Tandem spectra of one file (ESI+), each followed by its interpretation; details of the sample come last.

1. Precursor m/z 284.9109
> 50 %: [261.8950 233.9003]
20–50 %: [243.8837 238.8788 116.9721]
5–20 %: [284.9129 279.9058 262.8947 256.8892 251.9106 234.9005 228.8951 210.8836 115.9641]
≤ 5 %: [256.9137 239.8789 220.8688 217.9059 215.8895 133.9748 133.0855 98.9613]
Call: Reads as inorganic or metal-containing ion. Estimated probability 0.80. Elutes at 6.4 min.

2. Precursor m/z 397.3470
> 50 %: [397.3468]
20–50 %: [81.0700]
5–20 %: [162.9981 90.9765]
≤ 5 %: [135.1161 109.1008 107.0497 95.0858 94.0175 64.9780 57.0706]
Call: Best ion formula, uncertain: C28H45O+. Estimated probability 0.68. Elutes at 6.5 min.
Structure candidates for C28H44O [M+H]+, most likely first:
- CC(C)C(C)C=CC(C)C1CCC2C3CC(=O)C45CC4CCC5(C)C3CCC12C 27%
- CC(C)C(C)C=CC(C)C1CCC2C3CC(=O)C4CC=CCC4(C)C3CCC12C 8%
- CC(C)CCCC(C)C1CCC2C3CC45C=CC(=O)C4CCC5(C)C3CCC12C 5%
- not listed 60%
Peak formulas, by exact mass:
- 57.0706: C4H9+
- 81.0700: C6H9+
- 95.0858: C7H11+
- 107.0497: C7H7O+
- 109.1008: C8H13+
- 135.1161: C10H15+
- 397.3468: C28H45O+ precursor

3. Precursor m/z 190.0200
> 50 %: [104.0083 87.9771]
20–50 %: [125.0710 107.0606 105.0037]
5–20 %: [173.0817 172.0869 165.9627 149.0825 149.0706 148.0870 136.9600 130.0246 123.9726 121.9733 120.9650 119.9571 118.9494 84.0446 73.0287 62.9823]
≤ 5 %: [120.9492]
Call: Unknown. Elutes at 6.5 min.

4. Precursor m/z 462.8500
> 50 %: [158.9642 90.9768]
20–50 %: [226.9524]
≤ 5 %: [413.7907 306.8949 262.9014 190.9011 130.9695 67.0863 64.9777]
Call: Likely salt cluster ion: C4H8O10Cl2Na6K+. Estimated probability 0.87. Elutes at 6.6 min.

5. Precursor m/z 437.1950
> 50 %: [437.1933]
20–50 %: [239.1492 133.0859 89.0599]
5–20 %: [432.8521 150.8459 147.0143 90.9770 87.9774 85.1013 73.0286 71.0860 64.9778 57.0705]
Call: Low-mass fragments fit 89.0599 C4H9O2+, 85.1013 C6H13+, 73.0286 C3H5O2+, 71.0860 C5H11+, 57.0705 C4H9+. Elutes at 6.5 min.

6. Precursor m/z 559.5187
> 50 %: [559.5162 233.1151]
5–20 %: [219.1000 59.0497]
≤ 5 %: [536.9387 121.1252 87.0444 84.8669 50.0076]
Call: Best ion formula, uncertain: C36H67N2O2+. A better scan would help confirm this. Elutes at 6.4 min.

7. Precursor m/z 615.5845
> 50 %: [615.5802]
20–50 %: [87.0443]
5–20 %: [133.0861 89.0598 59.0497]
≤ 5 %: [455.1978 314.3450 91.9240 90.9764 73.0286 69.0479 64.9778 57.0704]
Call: Reads as inorganic or metal-containing ion. A better scan would help confirm this. Estimated probability 0.75. Elutes at 6.5 min.

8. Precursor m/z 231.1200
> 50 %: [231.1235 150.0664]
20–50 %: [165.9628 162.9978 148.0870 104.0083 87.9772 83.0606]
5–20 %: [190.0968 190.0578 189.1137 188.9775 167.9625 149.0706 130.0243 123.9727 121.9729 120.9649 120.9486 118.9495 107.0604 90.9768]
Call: Low-mass fragments fit 107.0604 C6H7N2+, 83.0606 C4H7N2+. Elutes at 6.5 min.

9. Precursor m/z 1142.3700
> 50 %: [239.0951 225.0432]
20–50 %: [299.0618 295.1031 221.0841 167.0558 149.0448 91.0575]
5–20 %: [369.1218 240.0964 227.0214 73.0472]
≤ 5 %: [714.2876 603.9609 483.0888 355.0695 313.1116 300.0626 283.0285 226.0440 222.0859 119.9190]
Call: Reads as siloxane background ion. Estimated probability 0.95. Elutes at 6.6 min.

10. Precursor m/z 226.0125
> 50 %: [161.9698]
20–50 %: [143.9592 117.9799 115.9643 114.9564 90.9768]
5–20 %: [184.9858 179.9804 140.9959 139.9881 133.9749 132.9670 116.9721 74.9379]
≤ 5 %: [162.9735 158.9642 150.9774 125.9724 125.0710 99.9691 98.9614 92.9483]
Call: Reads as inorganic or metal-containing ion. Estimated probability 0.80. Elutes at 6.4 min.

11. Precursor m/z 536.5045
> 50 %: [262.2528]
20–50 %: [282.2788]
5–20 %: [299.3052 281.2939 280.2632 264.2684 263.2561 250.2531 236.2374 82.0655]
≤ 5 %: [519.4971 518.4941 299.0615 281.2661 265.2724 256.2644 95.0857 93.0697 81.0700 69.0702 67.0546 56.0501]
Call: A weak lead: Cer 34:2;O2, C34H65NO3, [M+H]+. Estimated probability 0.53. Elutes at 6.5 min.
Peak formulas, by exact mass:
- 82.0655: C5H8N+
- 236.2374: C16H30N+
- 250.2531: C17H32N+
- 262.2528: C18H32N+
- 264.2684: C18H34N+
- 280.2632: C18H34NO+
- 282.2788: C18H36NO+
- 518.4941: C34H64NO2+ (loss of H2O)

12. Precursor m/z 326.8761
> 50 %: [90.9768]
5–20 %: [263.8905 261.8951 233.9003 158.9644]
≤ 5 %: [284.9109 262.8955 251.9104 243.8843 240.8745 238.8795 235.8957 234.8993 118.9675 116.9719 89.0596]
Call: Reads as inorganic or metal-containing ion. Estimated probability 0.80. Elutes at 6.5 min.

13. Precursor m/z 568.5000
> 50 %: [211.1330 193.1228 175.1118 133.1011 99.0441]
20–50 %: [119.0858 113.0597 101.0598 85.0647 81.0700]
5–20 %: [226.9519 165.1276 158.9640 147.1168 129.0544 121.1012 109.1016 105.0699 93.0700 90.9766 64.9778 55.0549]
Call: Low-mass fragments fit 147.1168 C11H15+, 133.1011 C10H13+, 121.1012 C9H13+, 119.0858 C9H11+, 109.1016 C8H13+, 105.0699 C8H9+, 93.0700 C7H9+, 81.0700 C6H9+, 55.0549 C4H7+. Elutes at 6.6 min.

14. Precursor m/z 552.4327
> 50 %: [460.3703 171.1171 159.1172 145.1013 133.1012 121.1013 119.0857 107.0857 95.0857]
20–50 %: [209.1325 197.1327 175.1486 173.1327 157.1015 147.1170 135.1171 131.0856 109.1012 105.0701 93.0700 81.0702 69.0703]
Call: Low-mass fragments fit 173.1327 C13H17+, 171.1171 C13H15+, 159.1172 C12H15+, 157.1015 C12H13+, 147.1170 C11H15+, 145.1013 C11H13+, 135.1171 C10H15+, 133.1012 C10H13+, 131.0856 C10H11+, 121.1013 C9H13+, 119.0857 C9H11+, 109.1012 C8H13+, 107.0857 C8H11+, 105.0701 C8H9+, 95.0857 C7H11+, 93.0700 C7H9+, 81.0702 C6H9+, 69.0703 C5H9+. Elutes at 6.6 min.

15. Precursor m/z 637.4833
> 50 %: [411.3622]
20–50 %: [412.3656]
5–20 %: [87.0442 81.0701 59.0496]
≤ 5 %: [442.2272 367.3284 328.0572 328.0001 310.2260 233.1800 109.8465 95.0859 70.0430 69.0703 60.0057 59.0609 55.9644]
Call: Low-mass fragments fit 87.0442 C4H7O2+, 81.0701 C6H9+, 59.0496 C3H7O+. Elutes at 6.4 min.

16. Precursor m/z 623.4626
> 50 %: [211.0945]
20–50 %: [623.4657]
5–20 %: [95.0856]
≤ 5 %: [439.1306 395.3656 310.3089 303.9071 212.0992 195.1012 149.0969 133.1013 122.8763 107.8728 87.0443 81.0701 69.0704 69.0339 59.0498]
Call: Likely formula C38H64O5 ([M+Na]+, ion C38H64NaO5+). This ion alone may not settle the call. Estimated probability 0.71. Elutes at 6.4 min.
Peak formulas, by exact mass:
- 59.0498: C3H7O+
- 95.0856: C7H11+
- 133.1013: C10H13+
- 211.0945: C9H16NaO4+
- 623.4657: C38H64NaO5+ precursor

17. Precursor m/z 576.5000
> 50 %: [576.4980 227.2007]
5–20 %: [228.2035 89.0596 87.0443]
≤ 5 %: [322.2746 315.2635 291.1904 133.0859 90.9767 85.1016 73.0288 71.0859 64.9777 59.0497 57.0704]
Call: Likely the lipid Cer 34:1;O3 (C34H67NO4, [M+Na]+). This ion alone may not settle the call. Estimated probability 0.89. Elutes at 6.6 min.
Peak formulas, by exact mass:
- 59.0497: C3H7O+
- 87.0443: C4H7O2+
- 227.2007: C14H27O2+
- 576.4980: C34H67NNaO4+ precursor

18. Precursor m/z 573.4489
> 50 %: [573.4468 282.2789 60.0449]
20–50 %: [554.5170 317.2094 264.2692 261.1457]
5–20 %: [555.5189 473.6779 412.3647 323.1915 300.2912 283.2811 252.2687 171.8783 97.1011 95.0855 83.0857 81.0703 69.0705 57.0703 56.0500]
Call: Low-mass fragments fit 97.1011 C7H13+, 95.0855 C7H11+, 83.0857 C6H11+, 81.0703 C6H9+, 69.0705 C5H9+, 60.0449 C2H6NO+, 57.0703 C4H9+, 56.0500 C3H6N+. Elutes at 6.4 min.

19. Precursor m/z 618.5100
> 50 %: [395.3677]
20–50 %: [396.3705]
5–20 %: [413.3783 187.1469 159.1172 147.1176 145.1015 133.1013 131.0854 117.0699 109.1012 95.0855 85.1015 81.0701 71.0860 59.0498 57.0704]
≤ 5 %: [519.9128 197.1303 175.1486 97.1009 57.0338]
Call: Likely formula C38H64O5 ([M+NH4]+, ion C38H68NO5+). Estimated probability 0.74. Elutes at 6.3 min.
Peak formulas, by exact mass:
- 57.0338: C3H5O+
- 57.0704: C4H9+
- 59.0498: C3H7O+
- 71.0860: C5H11+
- 81.0701: C6H9+
- 85.1015: C6H13+
- 95.0855: C7H11+
- 97.1009: C7H13+
- 109.1012: C8H13+
- 117.0699: C9H9+
- 131.0854: C10H11+
- 133.1013: C10H13+
- 145.1015: C11H13+
- 147.1176: C11H15+
- 159.1172: C12H15+
- 175.1486: C13H19+
- 395.3677: C29H47+
- 413.3783: C29H49O+

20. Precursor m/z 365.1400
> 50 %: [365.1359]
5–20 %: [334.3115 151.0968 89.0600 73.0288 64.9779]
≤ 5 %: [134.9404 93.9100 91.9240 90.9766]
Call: Low-mass fragments fit 89.0600 C4H9O2+, 73.0288 C3H5O2+. Elutes at 6.4 min.

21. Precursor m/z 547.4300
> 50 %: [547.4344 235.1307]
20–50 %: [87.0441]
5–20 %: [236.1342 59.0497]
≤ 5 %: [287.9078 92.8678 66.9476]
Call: Low-mass fragments fit 87.0441 C4H7O2+, 59.0497 C3H7O+. Elutes at 6.3 min.

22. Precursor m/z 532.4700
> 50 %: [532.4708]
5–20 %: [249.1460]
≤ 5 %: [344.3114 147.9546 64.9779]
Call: A weak lead: Cer 32:1;O2, C32H63NO3, [M+Na]+. This ion alone may not settle the call. Estimated probability 0.57. Elutes at 6.4 min.
Peak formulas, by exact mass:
- 249.1460: C13H22NaO3+
- 532.4708: C32H63NNaO3+ precursor

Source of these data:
Organism or sample type: Homo sapiens
Acquired on: Q Exactive
Method: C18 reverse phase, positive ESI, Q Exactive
Time: day 5
Extract: ethanol-water (9:1)
Material: feces
